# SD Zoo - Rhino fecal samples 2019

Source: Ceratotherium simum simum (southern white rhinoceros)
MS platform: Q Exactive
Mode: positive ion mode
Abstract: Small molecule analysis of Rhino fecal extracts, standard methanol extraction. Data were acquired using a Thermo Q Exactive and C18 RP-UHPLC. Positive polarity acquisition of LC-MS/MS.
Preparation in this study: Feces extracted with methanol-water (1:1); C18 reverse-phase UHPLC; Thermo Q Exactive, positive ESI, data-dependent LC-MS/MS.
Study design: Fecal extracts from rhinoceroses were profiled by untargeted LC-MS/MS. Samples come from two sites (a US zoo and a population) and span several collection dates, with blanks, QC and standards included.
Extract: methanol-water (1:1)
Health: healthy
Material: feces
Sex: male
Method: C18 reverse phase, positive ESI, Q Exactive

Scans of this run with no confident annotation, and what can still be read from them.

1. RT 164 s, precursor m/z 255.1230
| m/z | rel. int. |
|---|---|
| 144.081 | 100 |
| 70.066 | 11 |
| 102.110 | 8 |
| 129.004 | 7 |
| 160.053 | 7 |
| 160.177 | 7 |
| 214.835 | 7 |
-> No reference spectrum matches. No confident formula. Small ions: 144.081 C10H10N+, 70.066 C4H8N+.

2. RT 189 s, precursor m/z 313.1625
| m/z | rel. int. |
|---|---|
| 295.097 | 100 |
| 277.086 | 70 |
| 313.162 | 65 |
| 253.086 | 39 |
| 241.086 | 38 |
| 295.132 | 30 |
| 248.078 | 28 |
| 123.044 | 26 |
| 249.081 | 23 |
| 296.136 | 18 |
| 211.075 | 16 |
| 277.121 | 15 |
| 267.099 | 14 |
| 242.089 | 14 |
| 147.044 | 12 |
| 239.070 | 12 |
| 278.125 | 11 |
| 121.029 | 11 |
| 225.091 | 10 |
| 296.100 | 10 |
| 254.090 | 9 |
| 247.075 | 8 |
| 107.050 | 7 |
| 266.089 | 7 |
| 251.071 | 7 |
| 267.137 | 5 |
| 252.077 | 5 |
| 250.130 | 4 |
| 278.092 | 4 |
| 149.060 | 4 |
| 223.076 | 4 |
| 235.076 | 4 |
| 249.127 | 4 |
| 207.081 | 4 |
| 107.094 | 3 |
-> The ion is C19H22NO3+. What was isolated is the M+1 isotope of that ion.

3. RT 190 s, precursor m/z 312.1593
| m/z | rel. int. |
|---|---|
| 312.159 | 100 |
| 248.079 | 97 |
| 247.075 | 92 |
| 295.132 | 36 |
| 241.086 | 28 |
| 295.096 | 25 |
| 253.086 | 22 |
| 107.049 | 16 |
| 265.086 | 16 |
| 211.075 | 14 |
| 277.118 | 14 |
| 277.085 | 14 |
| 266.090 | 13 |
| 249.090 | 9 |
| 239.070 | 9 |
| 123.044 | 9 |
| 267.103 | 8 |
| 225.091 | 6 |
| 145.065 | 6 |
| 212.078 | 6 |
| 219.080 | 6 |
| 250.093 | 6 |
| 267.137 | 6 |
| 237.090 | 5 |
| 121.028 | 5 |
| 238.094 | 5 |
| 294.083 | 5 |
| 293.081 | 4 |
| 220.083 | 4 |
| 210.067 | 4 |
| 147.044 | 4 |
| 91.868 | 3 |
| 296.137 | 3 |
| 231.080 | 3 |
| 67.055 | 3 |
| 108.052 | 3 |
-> Ion C19H22NO3+, likely [M+NH4]+ of C19H18O3; structure open.
